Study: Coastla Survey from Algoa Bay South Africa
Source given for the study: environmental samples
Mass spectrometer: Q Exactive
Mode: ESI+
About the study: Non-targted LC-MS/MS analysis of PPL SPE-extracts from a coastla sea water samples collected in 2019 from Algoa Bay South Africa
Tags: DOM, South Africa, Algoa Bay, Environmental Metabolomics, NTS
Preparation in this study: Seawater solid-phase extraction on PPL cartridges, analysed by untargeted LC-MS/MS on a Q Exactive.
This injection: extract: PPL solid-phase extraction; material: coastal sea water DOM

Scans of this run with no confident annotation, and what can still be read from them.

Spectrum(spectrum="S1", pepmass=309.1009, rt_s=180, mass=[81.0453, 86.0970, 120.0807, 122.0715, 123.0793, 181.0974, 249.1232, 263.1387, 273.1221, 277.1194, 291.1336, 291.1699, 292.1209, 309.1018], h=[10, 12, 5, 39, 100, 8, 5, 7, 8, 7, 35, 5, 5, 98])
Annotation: Best ion formula, uncertain: C13H17N4O3S+.
Fragment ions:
309.1018 precursor
249.1232 C13H17N2O3+
181.0974 C9H13N2O2+
122.0715 C6H8N3+
120.0807 C8H10N+
86.0970 C5H12N+
81.0453 C4H5N2+
Candidates, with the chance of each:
cycotiamine, CC(=C1CCOC(=O)S1)N(C=O)Cc1cnc(C)nc1N as [M+H]+ (30%)
Cc1ncc(C[n+]2csc(CCOC(=O)O)c2C)c(N)n1 as [M]+ (in silico) (6%)
other (64%)

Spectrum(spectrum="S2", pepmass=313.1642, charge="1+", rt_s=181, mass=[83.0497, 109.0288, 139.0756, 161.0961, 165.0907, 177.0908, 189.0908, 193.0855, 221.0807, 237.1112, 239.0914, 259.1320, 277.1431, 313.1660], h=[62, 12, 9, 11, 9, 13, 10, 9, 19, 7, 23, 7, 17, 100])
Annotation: Best ion formula, uncertain: C16H25O6+.
Fragment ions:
313.1660 precursor
277.1431 C16H21O4+
239.0914 C12H15O5+
193.0855 C11H13O3+
177.0908 C11H13O2+
165.0907 C10H13O2+
139.0756 C8H11O2+
109.0288 C6H5O2+
83.0497 C5H7O+
Candidates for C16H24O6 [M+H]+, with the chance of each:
Pestalotheol A, CC1(C)CC(=O)C2=C(O1)C(O)C1(O)CC(C(C)(C)O)OC1C2 (10%)
other (90%)

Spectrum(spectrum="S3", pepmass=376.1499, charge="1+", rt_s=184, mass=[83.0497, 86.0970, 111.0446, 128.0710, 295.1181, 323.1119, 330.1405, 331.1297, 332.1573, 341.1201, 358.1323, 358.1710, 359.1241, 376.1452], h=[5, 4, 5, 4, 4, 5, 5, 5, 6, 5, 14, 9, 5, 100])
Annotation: Losses from the precursor: NH3 to 359.1241, CH3NO to 331.1297. By mass alone: 128.0710 C6H10NO2+, 111.0446 C6H7O2+, 86.0970 C5H12N+, 83.0497 C5H7O+. No formula scored well. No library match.

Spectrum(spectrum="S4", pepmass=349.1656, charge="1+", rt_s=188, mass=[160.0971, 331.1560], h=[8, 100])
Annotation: Losses from the precursor: H2O to 331.1560. By mass alone: 160.0971 C7H14NO3+. No formula scored well. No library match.

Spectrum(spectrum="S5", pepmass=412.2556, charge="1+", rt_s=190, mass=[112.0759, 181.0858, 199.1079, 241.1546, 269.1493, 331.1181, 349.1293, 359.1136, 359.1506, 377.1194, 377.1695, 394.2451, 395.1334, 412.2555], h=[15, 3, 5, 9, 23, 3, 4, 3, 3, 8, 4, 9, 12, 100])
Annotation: By mass alone: 112.0759 C6H10NO+. No formula scored well. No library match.

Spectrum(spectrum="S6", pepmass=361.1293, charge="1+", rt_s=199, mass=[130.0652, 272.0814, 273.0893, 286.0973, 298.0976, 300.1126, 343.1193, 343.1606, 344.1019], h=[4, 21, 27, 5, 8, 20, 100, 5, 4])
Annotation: Ion C20H17N4O3+, likely [M+H]+ of C20H16N4O3; structure open.
Fragment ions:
343.1193 C20H15N4O2+
298.0976 C19H12N3O+
286.0973 C18H12N3O+
273.0893 C17H11N3O+•
272.0814 C17H10N3O+
130.0652 C9H8N+

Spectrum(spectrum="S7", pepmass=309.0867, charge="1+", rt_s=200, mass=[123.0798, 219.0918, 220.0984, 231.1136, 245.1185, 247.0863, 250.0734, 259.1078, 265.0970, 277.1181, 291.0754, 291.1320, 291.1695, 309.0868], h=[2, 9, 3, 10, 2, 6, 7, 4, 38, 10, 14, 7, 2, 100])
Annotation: Ion C17H13N2O4+, likely [M+H]+ of C17H12N2O4; structure open.
Fragment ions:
309.0868 precursor
265.0970 C16H13N2O2+
250.0734 C15H10N2O2+•
247.0863 C16H11N2O+
219.0918 C15H11N2+

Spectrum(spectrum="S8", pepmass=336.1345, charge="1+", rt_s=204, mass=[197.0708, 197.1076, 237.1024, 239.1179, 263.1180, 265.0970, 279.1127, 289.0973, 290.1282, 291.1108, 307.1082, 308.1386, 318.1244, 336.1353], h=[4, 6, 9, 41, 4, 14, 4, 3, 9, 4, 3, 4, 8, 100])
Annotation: Best ion formula, uncertain: C19H18N3O3+.
Fragment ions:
336.1353 precursor
318.1244 C19H16N3O2+
307.1082 C18H15N2O3+
289.0973 C18H13N2O2+
279.1127 C17H15N2O2+
265.0970 C16H13N2O2+
263.1180 C17H15N2O+
239.1179 C15H15N2O+
237.1024 C15H13N2O+
197.1076 C13H13N2+
197.0708 C12H9N2O+

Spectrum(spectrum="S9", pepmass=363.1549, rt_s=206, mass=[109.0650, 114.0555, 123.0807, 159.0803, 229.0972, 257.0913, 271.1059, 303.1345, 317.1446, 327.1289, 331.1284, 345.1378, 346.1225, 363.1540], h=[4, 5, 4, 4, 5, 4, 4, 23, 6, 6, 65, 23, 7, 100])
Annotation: Losses from the precursor: C2H4O2 to 303.1345. By mass alone: 114.0555 C5H8NO2+, 109.0650 C7H9O+. No formula scored well. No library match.

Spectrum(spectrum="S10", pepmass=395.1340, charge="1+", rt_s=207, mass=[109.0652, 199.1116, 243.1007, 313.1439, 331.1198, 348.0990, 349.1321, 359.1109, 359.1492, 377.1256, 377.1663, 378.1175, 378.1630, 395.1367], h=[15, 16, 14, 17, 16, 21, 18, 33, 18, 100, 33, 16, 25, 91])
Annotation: Best ion formula, uncertain: C19H23O9+. This ion alone may not settle the call.

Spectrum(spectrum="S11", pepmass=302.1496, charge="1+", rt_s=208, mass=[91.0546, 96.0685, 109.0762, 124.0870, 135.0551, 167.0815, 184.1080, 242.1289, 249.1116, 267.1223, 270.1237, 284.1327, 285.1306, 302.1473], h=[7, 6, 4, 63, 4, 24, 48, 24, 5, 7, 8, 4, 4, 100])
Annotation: Losses from the precursor: CH4O to 270.1237, C2H4O2 to 242.1289. Tentative formulas, best first: C16H20N3O3+ 0.85. Top candidate: [M+H]+ of C16H19N3O3. If C16H20N3O3+: peaks explained: 270.1237 C15H16N3O2+, 242.1289 C14H16N3O+, 184.1080 C8H14N3O2+, 167.0815 C8H11N2O2+, 135.0551 C7H7N2O+, 124.0870 C6H10N3+, 109.0762 C6H9N2+, 91.0546 C7H7+. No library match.

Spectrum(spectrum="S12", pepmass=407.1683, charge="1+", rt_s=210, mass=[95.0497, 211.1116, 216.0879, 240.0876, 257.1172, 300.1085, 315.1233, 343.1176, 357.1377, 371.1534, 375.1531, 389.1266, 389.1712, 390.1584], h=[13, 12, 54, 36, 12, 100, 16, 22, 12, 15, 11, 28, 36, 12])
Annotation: By mass alone: 95.0497 C6H7O+. No formula scored well. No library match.

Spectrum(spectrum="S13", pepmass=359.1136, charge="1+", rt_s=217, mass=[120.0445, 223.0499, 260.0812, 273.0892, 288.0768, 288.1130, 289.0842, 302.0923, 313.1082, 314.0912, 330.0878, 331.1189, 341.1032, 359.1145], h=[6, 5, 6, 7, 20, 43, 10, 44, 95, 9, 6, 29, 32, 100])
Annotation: Ion C20H15N4O3+, likely [M+H]+ of C20H14N4O3; structure open.
Fragment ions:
359.1145 precursor
341.1032 C20H13N4O2+
331.1189 C19H15N4O2+
330.0878 C19H12N3O3+
313.1082 C19H13N4O+
302.0923 C18H12N3O2+
289.0842 C17H11N3O2+•
288.1130 C18H14N3O+
288.0768 C17H10N3O2+
223.0499 C13H7N2O2+
120.0445 C7H6NO+

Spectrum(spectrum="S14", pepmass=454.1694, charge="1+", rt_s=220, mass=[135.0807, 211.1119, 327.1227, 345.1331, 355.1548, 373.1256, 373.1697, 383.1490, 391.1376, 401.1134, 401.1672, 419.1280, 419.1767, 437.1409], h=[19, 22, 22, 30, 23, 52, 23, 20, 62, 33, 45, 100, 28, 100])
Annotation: No formula scored well. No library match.

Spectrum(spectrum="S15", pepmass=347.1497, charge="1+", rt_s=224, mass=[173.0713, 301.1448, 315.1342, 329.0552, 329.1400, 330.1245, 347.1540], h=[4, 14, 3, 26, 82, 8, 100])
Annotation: Losses from the precursor: NH3 to 330.1245, H2O to 329.1400, CH2O2 to 301.1448. No formula scored well. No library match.
